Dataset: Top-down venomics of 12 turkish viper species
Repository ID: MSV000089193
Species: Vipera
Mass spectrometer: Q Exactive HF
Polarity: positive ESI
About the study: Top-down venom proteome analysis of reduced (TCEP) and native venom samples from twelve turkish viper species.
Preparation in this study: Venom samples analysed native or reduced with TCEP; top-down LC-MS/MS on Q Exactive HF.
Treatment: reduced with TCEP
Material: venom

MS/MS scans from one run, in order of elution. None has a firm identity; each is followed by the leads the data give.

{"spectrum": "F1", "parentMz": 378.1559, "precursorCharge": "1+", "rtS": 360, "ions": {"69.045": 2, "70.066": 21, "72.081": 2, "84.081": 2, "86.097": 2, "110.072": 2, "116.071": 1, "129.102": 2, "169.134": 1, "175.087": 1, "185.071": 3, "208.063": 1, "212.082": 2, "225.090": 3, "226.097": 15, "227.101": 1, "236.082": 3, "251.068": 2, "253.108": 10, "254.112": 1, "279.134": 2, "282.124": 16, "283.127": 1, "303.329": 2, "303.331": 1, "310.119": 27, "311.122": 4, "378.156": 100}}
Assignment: Small ions: 110.072 C5H8N3+, 86.097 C5H12N+, 84.081 C5H10N+, 72.081 C4H10N+, 70.066 C4H8N+, 69.045 C3H5N2+. Possible markers: 70.066 (proline immonium). No formula scored well. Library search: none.

{"spectrum": "F2", "parentMz": 508.2015, "precursorCharge": "1+", "rtS": 360, "ions": {"70.066": [24, "C4H8N+"], "74.061": [6, "C3H8NO+"], "84.045": [5, "C4H6NO+"], "84.081": [11, "C5H10N+"], "86.097": [22, "C5H12N+"], "110.072": [38, "C5H8N3+"], "116.071": [37, "C5H10NO2+"], "129.102": 13, "154.969": 5, "155.043": [31, "C4H8N2NaO3+"], "195.088": 7, "218.768": 10, "218.770": 14, "218.773": 7, "218.774": 9, "290.147": 20, "317.159": 6, "333.153": [8, "C13H26NaO8+"], "334.977": 12, "361.148": 21, "362.132": [48, "C12H20N5O8+"], "363.135": 5, "375.008": 6, "379.159": [100, "C14H25N3O9+•"], "380.162": 12, "490.191": 7, "491.175": 6, "508.202": [81, "C20H31N5NaO9+ (precursor)"]}}
Assignment: Best ion formula, uncertain: C20H31N5NaO9+.

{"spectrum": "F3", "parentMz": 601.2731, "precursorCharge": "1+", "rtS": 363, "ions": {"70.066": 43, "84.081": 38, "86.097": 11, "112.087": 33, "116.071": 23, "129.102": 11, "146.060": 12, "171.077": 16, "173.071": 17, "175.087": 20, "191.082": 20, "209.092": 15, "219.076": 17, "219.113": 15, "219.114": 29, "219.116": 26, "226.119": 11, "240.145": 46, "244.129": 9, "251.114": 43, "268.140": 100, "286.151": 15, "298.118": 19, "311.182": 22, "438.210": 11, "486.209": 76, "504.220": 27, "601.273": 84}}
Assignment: Small ions: 173.071 C10H9N2O+, 171.077 C7H11N2O3+, 146.060 C9H8NO+, 116.071 C5H10NO2+, 112.087 C5H10N3+, 86.097 C5H12N+, 84.081 C5H10N+, 70.066 C4H8N+. Possible markers: 84.081 (lysine or pipecolate immonium), 70.066 (proline immonium). No formula scored well. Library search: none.
